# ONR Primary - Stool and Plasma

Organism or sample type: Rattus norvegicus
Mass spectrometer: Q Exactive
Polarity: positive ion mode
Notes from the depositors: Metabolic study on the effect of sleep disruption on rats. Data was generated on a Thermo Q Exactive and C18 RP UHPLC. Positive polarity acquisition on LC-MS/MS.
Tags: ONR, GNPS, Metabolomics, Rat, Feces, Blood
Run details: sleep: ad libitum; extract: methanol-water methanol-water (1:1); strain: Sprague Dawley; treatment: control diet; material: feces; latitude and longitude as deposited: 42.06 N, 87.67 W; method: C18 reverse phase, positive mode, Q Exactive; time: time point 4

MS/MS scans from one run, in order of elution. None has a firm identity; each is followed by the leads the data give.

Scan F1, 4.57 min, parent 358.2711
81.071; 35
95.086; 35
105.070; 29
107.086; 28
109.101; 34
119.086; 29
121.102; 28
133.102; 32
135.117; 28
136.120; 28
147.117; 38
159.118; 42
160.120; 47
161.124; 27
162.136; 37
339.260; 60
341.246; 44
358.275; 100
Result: Precursor loses NH3 to 341.246. Fragments with one fitting formula: 147.117 C11H15+, 135.117 C10H15+, 133.102 C10H13+, 121.102 C9H13+, 119.086 C9H11+, 109.101 C8H13+, 107.086 C8H11+, 105.070 C8H9+, 95.086 C7H11+.

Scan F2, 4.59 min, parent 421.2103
53.040; 5
81.071; 5 "C6H9+"
95.086; 9 "C7H11+"
109.102; 8 "C8H13+"
119.087; 8 "C9H11+"
145.102; 7 "C11H13+"
148.074; 11 "C7H11NNaO+"
159.117; 8 "C12H15+"
198.212; 6
272.718; 7
315.168; 100 "C16H24N2NaO3+"
316.171; 13
355.263; 9
402.321; 9
421.210; 98 "C23H30N2NaO4+ (precursor)"
Result: Likely formula C23H30N2O4 ([M+Na]+, ion C23H30N2NaO4+). (p = 0.72)

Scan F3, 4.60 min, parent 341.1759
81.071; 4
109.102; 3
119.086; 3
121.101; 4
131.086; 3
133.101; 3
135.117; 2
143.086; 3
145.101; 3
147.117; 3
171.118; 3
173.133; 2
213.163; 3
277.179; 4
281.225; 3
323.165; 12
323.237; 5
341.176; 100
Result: Precursor loses H2O to 323.165. Fragments with one fitting formula: 173.133 C13H17+, 171.118 C13H15+, 147.117 C11H15+, 145.101 C11H13+, 143.086 C11H11+, 135.117 C10H15+, 133.101 C10H13+, 131.086 C10H11+, 121.101 C9H13+, 119.086 C9H11+, 109.102 C8H13+, 81.071 C6H9+.

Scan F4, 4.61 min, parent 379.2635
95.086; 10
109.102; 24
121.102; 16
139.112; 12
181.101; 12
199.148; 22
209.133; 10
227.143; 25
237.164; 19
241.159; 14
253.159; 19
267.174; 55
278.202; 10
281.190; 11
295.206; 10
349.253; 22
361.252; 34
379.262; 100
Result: Fragments with one fitting formula: 139.112 C9H15O+, 121.102 C9H13+, 109.102 C8H13+, 95.086 C7H11+.

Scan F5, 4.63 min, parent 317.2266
95.086; 5 "C7H11+"
107.086; 4 "C8H11+"
119.086; 4 "C9H11+"
121.101; 3 "C9H13+"
145.101; 4 "C11H13+"
149.097; 2
197.134; 2 "C15H17+"
209.132; 33 "C16H17+"
210.137; 3
223.148; 2 "C17H19+ (loss of C7H10)"
225.165; 2
235.150; 5
253.195; 3 "C19H25+ (loss of C5H4)"
261.166; 3
263.180; 7 "C20H23+ (loss of C4H6)"
275.181; 4 "C21H23+ (loss of C3H6)"
299.202; 7
317.227; 100 "C24H29+ (precursor)"
Result: Tentative composition C24H29+. (p = 0.52)

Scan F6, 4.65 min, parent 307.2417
95.086; 9 "C7H11+"
105.070; 6 "C8H9+"
107.086; 8 "C8H11+"
130.954; 6
145.102; 11 "C11H13+"
147.118; 7 "C11H15+"
159.001; 7
197.133; 9 "C15H17+"
206.835; 6
211.149; 8 "C16H19+ (loss of C7H12)"
213.165; 8 "C16H21+ (loss of C7H10)"
260.923; 6
307.243; 100 "C23H31+ (precursor)"
Result: Tentative composition C23H31+. (p = 0.74)

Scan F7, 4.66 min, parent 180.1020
56.966; 7
95.086; 3 "C7H11+ (loss of C3H3NO2)"
107.085; 3 "C8H11+ (loss of C2H3NO2)"
110.097; 2 "C7H12N+ (loss of C3H2O2)"
116.002; 3
120.081; 15 "C8H10N+ (loss of C2H4O2)"
121.089; 10 "C8H11N+•"
121.102; 11 "C9H13+ (loss of CHNO2)"
133.101; 3
135.081; 15 "C9H11O+ (loss of CH3NO)"
138.092; 18 "C8H12NO+ (loss of C2H2O)"
140.068; 11
158.025; 4
160.180; 2
162.092; 5 "C10H12NO+ (loss of H2O)"
163.112; 3
170.206; 2
180.102; 100 "C10H14NO2+ (precursor)"
Result: The ion is C10H14NO2+. This scan alone may not settle the call. (p = 0.97)

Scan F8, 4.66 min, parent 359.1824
81.071; 13 "C6H9+"
93.070; 7 "C7H9+"
95.086; 8 "C7H11+"
105.070; 9 "C8H9+"
107.086; 5 "C8H11+"
109.102; 6 "C8H13+"
133.101; 6 "C10H13+"
159.117; 13 "C12H15+"
160.121; 8
161.132; 8 "C12H17+"
162.137; 7
173.132; 7 "C13H17+"
341.173; 100 "C19H26NaO4+ (loss of H2O)"
341.247; 11
342.176; 13
359.183; 30 "C19H28NaO5+ (precursor)"
Result: Likely formula C19H28O5 ([M+Na]+, ion C19H28NaO5+). (p = 0.90)

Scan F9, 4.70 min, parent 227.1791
56.966; 18
81.070; 10 "C6H9+"
95.086; 14 "C7H11+"
105.070; 7 "C8H9+"
119.086; 9 "C9H11+"
131.086; 9 "C10H11+ (loss of C7H12)"
133.101; 8 "C10H13+ (loss of C7H10)"
143.085; 7 "C11H11+ (loss of C6H12)"
145.101; 12 "C11H13+ (loss of C6H10)"
157.102; 14 "C12H13+ (loss of C5H10)"
159.117; 7 "C12H15+ (loss of C5H8)"
171.117; 14 "C13H15+ (loss of C4H8)"
185.133; 15 "C14H17+ (loss of C3H6)"
206.113; 13
209.133; 8
215.119; 28
224.125; 29
227.180; 100 "C17H23+ (precursor)"
Result: Tentative composition C17H23+. (p = 0.65)

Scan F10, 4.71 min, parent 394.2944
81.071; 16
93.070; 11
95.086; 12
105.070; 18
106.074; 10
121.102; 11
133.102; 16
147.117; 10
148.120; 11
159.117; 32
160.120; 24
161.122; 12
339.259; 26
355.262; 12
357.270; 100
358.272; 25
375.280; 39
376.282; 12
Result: Fragments with one fitting formula: 159.117 C12H15+, 147.117 C11H15+, 133.102 C10H13+, 121.102 C9H13+, 105.070 C8H9+, 95.086 C7H11+, 93.070 C7H9+.

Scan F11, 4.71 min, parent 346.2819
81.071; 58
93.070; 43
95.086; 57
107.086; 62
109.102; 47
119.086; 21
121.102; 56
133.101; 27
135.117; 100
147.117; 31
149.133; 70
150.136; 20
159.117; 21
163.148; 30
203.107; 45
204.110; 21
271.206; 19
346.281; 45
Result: Fragments with one fitting formula: 163.148 C12H19+, 149.133 C11H17+, 135.117 C10H15+, 133.101 C10H13+, 121.102 C9H13+, 119.086 C9H11+, 109.102 C8H13+, 107.086 C8H11+, 95.086 C7H11+, 93.070 C7H9+.

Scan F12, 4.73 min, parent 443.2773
69.071; 10 "C5H9+"
81.070; 12 "C6H9+"
93.070; 11 "C7H9+"
95.086; 11 "C7H11+"
107.086; 11 "C8H11+"
109.102; 20 "C8H13+"
119.086; 7 "C9H11+"
121.102; 11 "C9H13+"
133.102; 10 "C10H13+"
135.117; 9 "C10H15+"
145.102; 11 "C11H13+"
149.097; 8 "C10H13O+"
185.132; 7 "C14H17+"
187.148; 6 "C14H19+"
301.216; 6
332.195; 7
425.306; 16
443.276; 100 "C25H40NaO5+ (precursor)"
Result: Tentative composition C25H40NaO5+. (p = 0.55)

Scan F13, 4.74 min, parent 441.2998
69.071; 53 "C5H9+"
81.071; 58 "C6H9+"
95.086; 42 "C7H11+"
105.070; 39 "C8H9+"
107.086; 27 "C8H11+"
109.102; 100 "C8H13+"
121.102; 32 "C9H13+"
123.117; 31 "C9H15+"
147.117; 34 "C11H15+"
159.117; 36 "C12H15+"
173.132; 35 "C13H17+"
175.148; 28 "C13H19+"
201.128; 27 "C14H17O+"
259.133; 45 "C16H19O3+"
277.144; 57 "C16H21O4+"
289.144; 37 "C17H21O4+"
331.191; 58 "C20H27O4+"
423.286; 27
Result: Tentative composition C28H41O4+. (p = 0.81)

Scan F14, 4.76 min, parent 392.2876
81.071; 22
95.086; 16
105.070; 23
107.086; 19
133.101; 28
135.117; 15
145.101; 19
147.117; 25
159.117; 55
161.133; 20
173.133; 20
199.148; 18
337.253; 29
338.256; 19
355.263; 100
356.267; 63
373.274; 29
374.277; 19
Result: Likely formula C24H38O4 ([M+H]+, ion C24H39O4+). Likely class: Steroids and steroid derivatives. The selected precursor is its M+1 isotope peak. (p = 0.76)

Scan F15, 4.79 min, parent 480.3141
75.027; 100 "C3H7S+"
81.071; 4 "C6H9+"
92.054; 28 "C3H10NS+"
121.102; 5 "C9H13+"
199.148; 6 "C15H19+"
209.133; 12 "C16H17+"
211.149; 5 "C16H19+"
227.144; 10 "C16H19O+"
235.149; 10 "C18H19+"
253.158; 8
317.227; 17 "C24H29+"
335.237; 37 "C24H31O+"
336.244; 5
353.248; 7 "C24H33O2+"
426.283; 17 "C27H40NOS+ (loss of 3 H2O)"
444.294; 22 "C27H42NO2S+ (loss of 2 H2O)"
462.304; 24 "C27H44NO3S+ (loss of H2O)"
463.305; 6
Result: [M+H]+ of C27H45NO4S; a weak lead is CSCCNC(=O)CCC(C)C1CCC2C3C(=O)CC4CC(O)CCC4(C)C3CC(O)C12C or something close to it. Likely class: Steroids and steroid derivatives. (p = 0.52).
Structure candidates for C27H45NO4S [M+H]+, most likely first: 0.32 CSCCNC(=O)CCC(C)C1CCC2C3C(=O)CC4CC(O)CCC4(C)C3CC(O)C12C | 0.68 something else

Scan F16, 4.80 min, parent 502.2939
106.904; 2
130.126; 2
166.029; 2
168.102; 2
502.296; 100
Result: Tentative composition C27H45NNaO4S+. This ion alone may not settle the call.

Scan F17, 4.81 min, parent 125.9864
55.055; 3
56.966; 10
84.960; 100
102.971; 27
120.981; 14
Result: Reads as calcium adduct ion (CaC3H4NO2+). (p = 0.65)

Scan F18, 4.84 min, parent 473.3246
67.055; 7 "C5H7+"
81.071; 9 "C6H9+"
107.086; 13 "C8H11+"
109.102; 15 "C8H13+"
119.086; 7 "C9H11+"
137.096; 6 "C9H13O+"
147.117; 9 "C11H15+"
159.118; 10 "C12H15+"
171.117; 6 "C13H15+"
222.276; 6
455.317; 12 "C29H43O4+ (loss of H2O)"
473.328; 100 "C29H45O5+ (precursor)"
Result: Tentative composition C29H45O5+. This scan alone may not settle the call. (p = 0.75)

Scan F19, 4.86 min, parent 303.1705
60.045; 20 "C2H6NO+"
77.062; 5
81.070; 9 "C6H9+"
93.071; 9 "C7H9+"
95.086; 12 "C7H11+"
106.945; 6
109.101; 7 "C8H13+"
124.076; 22 "C7H10NO+"
131.086; 6 "C10H11+"
180.102; 100 "C10H14NO2+"
285.150; 9
285.185; 13
303.169; 50 "C17H23N2O3+ (precursor)"
Result: Likely formula C17H22N2O3 ([M+H]+, ion C17H23N2O3+). (p = 0.71)

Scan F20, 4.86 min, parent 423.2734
81.070; 15 "C6H9+"
93.070; 20 "C7H9+"
95.086; 26 "C7H11+"
105.070; 12 "C8H9+"
107.086; 16 "C8H11+"
109.102; 13 "C8H13+"
119.086; 12 "C9H11+"
130.065; 48
133.102; 12 "C10H13+"
145.101; 18 "C11H13+"
147.117; 12 "C11H15+"
159.117; 13 "C12H15+"
168.102; 12
323.237; 13 "C23H31O+"
341.248; 31 "C23H33O2+ (loss of CH6O4)"
351.232; 14 "C24H31O2+ (loss of H8O4)"
405.264; 100 "C24H37O5+ (loss of H2O)"
406.268; 14
Result: Likely formula C24H38O6 ([M+H]+, ion C24H39O6+). This scan alone may not settle the call. (p = 0.87)

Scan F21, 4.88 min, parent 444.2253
69.070; 4 "C5H9+"
81.071; 5 "C6H9+"
85.065; 4 "C5H9O+"
95.086; 10 "C7H11+"
109.102; 10 "C8H13+"
121.102; 6 "C9H13+"
130.065; 16 "C9H8N+"
133.101; 6 "C10H13+"
145.102; 7 "C11H13+"
148.073; 32 "C7H11NNaO+"
149.096; 9 "C10H13O+"
159.117; 5 "C12H15+"
202.084; 100 "C10H13NNaO2+"
315.168; 49 "C16H24N2NaO3+"
319.142; 8 "C18H20N2NaO2+"
327.169; 19 "C17H24N2NaO3+"
427.243; 7
444.227; 99 "C25H31N3NaO3+ (precursor)"
Result: Tentative composition C25H31N3NaO3+. This scan alone may not settle the call. (p = 0.86)

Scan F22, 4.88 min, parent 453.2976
81.070; 6 "C6H9+"
87.911; 5
95.087; 5 "C7H11+"
105.070; 7 "C8H9+"
109.102; 8 "C8H13+"
145.102; 9 "C11H13+"
198.801; 5
411.250; 68 "C24H36NaO4+ (loss of C3H6)"
412.252; 41
453.299; 100 "C27H42NaO4+ (precursor)"
Result: Likely formula C27H42O4 ([M+Na]+, ion C27H42NaO4+). (p = 0.81).
Structure candidates for C27H42O4 [M+Na]+, most likely first: 0.07 CC(C)OC(=O)CCC(C)C1CCC2C3C(=O)CC4CC(=O)CCC4(C)C3CCC12C | 0.06 dihydroxy-24-oxocalciol, C=C1C(=CC=C2CCCC3(C)C2CCC3C(C)CCC(=O)C(C)(C)O)CC(O)CC1O | 0.04 23S,25-dihydroxy-24-oxocholecalciferol, C=C1CCC(O)CC1=CC=C1CCCC2(C)C1CCC2C(C)CC(O)C(=O)C(C)(C)O | 0.83 something else

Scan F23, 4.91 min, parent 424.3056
95.086; 9 "C7H11+"
107.086; 7 "C8H11+"
133.101; 7 "C10H13+"
145.101; 8 "C11H13+"
147.117; 8 "C11H15+"
159.117; 8 "C12H15+"
175.112; 8 "C12H15O+"
189.127; 6 "C13H17O+"
211.148; 7 "C16H19+"
299.139; 19
335.237; 32 "C24H31O+ (loss of H11NO4)"
343.263; 7 "C23H35O2+ (loss of CH7NO3)"
353.247; 59 "C24H33O2+ (loss of H9NO3)"
354.253; 9
371.258; 87 "C24H35O3+ (loss of 2 H2O + NH3)"
372.261; 13
389.269; 100 "C24H37O4+ (loss of H2O + NH3)"
390.273; 15
Result: Likely CC(CCC(=O)O)C1CCC2C3C(=O)C(O)C4CC(O)CCC4(C)C3CCC12C or a close isomer (C24H38O5, [M+NH4]+). Likely class: Steroids and steroid derivatives. (p = 0.75).
Structure candidates for C24H38O5 [M+NH4]+, most likely first: 0.14 CC(CCC(=O)O)C1CCC2C3C(=O)C(O)C4CC(O)CCC4(C)C3CCC12C | 0.86 something else

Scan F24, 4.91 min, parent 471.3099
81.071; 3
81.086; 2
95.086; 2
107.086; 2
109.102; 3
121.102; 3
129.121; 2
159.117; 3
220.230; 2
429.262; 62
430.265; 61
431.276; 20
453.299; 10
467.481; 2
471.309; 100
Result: Tentative composition C27H44NaO5+. This scan alone may not settle the call.

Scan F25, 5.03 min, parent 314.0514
81.071; 4 "C6H9+"
85.066; 3
95.086; 3 "C7H11+"
119.086; 12 "C9H11+"
120.012; 4 "C3H6NO2S+"
121.103; 5
129.153; 4
133.101; 6 "C10H13+"
140.841; 4
145.101; 4 "C11H13+"
157.102; 4 "C12H13+"
171.118; 5 "C13H15+"
190.086; 7 "C11H12NO2+"
193.032; 15 "C10H9O2S+"
222.058; 5
268.045; 10
286.054; 4
314.052; 100 "C13H16NO4S2+ (precursor)"
Result: Tentative composition C13H16NO4S2+. This scan alone may not settle the call. (p = 0.69).
Structure candidates for C13H15NO4S2 [M+H]+, most likely first: 0.18 Rentiapril, O=C(O)C1CSC(c2ccccc2O)N1C(=O)CCS | 0.82 something else
